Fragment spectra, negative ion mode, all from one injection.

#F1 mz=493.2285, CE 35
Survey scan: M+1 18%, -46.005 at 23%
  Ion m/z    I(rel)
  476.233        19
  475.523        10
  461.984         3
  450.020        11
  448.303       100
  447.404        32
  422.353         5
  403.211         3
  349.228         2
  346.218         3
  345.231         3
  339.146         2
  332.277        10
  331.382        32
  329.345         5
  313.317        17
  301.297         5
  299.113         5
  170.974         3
Ion formula probably C22H37O12-. A better scan would help confirm this. Some main peaks are unassigned, so the spectrum may be mixed. RT = 53.0 min

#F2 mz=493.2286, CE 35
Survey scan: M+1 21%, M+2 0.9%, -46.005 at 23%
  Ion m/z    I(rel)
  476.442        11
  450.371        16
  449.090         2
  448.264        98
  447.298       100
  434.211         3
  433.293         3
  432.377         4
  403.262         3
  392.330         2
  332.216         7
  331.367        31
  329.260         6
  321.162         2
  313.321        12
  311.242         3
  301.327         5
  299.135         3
Ion formula probably C22H37O12-. A better scan would help confirm this. Some main peaks are unassigned, so the spectrum may be mixed. RT = 52.9 min

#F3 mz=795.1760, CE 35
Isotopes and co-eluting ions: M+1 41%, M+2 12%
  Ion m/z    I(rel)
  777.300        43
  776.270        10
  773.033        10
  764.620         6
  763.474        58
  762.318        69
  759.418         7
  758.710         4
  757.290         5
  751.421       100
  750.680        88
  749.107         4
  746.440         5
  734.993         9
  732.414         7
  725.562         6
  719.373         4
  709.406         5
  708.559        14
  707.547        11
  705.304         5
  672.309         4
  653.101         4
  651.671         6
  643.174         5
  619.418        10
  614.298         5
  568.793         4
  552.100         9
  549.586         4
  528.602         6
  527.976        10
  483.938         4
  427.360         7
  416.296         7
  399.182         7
Ion formula probably C38H35O19-. A better scan would help confirm this. Some main peaks are unassigned, so the spectrum may be mixed. RT = 53.1 min

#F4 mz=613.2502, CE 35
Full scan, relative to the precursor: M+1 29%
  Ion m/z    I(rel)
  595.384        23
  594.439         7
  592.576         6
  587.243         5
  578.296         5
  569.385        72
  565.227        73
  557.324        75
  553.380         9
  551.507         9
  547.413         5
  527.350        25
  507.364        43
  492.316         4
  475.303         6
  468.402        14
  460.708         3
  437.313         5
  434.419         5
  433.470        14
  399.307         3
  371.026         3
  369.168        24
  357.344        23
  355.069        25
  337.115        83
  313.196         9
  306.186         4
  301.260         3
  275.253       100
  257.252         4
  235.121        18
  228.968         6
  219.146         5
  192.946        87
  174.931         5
Ion formula probably C29H41O14-. Some main peaks are unassigned, so the spectrum may be mixed. RT = 53.6 min

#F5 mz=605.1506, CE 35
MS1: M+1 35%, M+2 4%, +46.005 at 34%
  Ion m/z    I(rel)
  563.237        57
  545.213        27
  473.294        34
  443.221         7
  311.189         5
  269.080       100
Ion formula probably C28H29O15-. A better scan would help confirm this. Some main peaks are unassigned, so the spectrum may be mixed. RT = 53.4 min

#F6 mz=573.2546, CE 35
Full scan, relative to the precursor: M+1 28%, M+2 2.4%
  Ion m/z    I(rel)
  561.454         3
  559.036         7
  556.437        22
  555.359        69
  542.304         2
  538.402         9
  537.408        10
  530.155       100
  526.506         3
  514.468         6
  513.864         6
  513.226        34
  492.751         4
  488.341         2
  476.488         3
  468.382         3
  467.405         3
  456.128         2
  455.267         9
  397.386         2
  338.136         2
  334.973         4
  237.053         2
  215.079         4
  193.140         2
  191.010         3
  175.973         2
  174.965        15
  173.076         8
Ion formula probably C27H41O13-. Some main peaks are unassigned, so the spectrum may be mixed. RT = 53.4 min

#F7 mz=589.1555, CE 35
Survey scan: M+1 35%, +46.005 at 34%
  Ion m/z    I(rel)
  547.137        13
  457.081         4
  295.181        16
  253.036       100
Ion formula probably C28H29O14-. Confidence 0.80. RT = 53.4 min

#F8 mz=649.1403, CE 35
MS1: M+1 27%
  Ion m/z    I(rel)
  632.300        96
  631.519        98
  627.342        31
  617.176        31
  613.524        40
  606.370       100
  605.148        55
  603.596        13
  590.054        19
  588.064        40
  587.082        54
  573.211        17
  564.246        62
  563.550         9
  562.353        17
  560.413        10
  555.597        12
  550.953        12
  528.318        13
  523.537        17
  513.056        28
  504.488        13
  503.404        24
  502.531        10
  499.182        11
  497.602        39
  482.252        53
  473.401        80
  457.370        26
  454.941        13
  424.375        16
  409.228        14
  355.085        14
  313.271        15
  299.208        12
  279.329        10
Ion formula probably C29H29O17-. Some main peaks are unassigned, so the spectrum may be mixed. RT = 53.9 min

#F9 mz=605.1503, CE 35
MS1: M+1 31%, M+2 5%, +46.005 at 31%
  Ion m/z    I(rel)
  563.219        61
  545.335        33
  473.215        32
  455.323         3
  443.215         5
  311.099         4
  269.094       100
Ion formula probably C26H30NaO15-. Another ion of the same compound would help confirm this. Some main peaks are unassigned, so the spectrum may be mixed. RT = 53.5 min

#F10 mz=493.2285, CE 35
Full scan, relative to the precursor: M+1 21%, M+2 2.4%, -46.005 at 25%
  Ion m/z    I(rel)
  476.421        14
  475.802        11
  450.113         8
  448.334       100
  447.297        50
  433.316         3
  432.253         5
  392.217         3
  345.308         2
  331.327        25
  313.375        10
Ion formula probably C22H37O12-. A better scan would help confirm this. Some main peaks are unassigned, so the spectrum may be mixed. RT = 52.9 min

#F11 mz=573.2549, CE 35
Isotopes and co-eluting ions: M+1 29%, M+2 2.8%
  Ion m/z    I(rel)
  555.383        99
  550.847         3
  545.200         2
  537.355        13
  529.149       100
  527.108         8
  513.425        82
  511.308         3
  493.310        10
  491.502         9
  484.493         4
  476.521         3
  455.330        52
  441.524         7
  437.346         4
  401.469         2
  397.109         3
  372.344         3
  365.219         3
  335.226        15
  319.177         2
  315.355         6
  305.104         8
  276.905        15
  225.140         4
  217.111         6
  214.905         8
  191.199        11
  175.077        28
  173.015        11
Ion formula probably C27H41O13-. Some main peaks are unassigned, so the spectrum may be mixed. RT = 53.3 min

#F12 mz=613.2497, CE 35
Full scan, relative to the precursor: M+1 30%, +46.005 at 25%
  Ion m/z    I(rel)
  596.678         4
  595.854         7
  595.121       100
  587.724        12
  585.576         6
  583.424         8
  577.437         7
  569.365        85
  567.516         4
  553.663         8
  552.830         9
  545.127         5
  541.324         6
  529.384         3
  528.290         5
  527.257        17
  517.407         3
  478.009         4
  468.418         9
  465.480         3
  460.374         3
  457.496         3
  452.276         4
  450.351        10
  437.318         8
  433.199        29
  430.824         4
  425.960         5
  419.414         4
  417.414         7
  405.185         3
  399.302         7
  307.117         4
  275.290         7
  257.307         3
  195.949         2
Ion formula probably C29H41O14-. Some main peaks are unassigned, so the spectrum may be mixed. RT = 52.9 min

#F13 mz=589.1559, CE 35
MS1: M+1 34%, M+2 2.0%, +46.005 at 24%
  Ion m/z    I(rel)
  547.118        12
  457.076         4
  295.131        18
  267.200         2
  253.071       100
Ion formula probably C28H29O14-. A better scan would help confirm this. Confidence 0.78. RT = 53.4 min

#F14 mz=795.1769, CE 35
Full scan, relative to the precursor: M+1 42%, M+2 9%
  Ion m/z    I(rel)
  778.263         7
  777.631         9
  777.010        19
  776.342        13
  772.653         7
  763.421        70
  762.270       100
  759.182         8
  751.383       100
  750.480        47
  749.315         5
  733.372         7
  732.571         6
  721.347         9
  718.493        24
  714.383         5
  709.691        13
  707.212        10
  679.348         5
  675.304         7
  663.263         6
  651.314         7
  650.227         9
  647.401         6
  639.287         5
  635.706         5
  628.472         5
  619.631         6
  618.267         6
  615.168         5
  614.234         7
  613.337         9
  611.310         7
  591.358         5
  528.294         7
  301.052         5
Ion formula probably C38H35O19-. A better scan would help confirm this. Some main peaks are unassigned, so the spectrum may be mixed. RT = 53.1 min

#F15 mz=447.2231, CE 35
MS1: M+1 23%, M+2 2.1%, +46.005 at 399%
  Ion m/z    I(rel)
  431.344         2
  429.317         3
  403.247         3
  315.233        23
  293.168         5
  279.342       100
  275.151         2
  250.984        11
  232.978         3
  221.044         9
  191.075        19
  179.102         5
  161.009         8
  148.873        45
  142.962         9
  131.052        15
The ion is C21H35O10-. A better scan would help confirm this. Some main peaks are unassigned, so the spectrum may be mixed. RT = 52.9 min

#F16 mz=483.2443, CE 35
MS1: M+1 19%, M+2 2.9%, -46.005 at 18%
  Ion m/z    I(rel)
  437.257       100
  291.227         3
Ion formula probably C21H39O12-. Another ion of the same compound would help confirm this. Some main peaks are unassigned, so the spectrum may be mixed. RT = 54.1 min

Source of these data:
Listed for the study as a whole: Petroselinum crispum, blank sample
Instrument: LTQ-FT (Thermo Fisher Scientific)
Sample: cultivar: Paramount; treatment: cultivation shelf grown, 34S labeled; organism: Petroselinum crispum; tissue: shoot
Title: LC-MS analysis of parsley
Repository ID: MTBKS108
